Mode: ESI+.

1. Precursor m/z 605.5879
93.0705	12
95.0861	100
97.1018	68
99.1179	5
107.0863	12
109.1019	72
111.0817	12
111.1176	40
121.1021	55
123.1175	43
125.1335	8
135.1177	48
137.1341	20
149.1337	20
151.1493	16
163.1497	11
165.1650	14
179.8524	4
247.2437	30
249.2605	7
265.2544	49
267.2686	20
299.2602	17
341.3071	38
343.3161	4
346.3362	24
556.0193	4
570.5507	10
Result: Likely inorganic or metal-containing ion. This scan alone may not settle the call. Estimated probability 0.78. RT 22.8 min.

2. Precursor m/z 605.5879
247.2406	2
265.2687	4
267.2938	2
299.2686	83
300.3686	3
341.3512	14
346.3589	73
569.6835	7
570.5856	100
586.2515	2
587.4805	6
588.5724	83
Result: Likely inorganic or metal-containing ion. This scan alone may not settle the call. Estimated probability 0.78. RT 22.8 min.

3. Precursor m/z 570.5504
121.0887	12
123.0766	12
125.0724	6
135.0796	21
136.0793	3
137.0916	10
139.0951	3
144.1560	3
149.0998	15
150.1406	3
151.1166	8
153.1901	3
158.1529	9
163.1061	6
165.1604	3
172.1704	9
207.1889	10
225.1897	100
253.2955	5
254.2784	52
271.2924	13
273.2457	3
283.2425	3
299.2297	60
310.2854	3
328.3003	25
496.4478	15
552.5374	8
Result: Ion formula probably C35H72NO4+. This scan alone may not settle the call. Much of the strong signal is not assigned to this ion. RT 22.8 min.

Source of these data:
Sample origin: Homo sapiens
Mass spectrometer: LTQ Orbitrap Velos
Strain: HEK293T
Material: cells
Treatment: viral protein NSP6 plasmid
Time: 48 h
Data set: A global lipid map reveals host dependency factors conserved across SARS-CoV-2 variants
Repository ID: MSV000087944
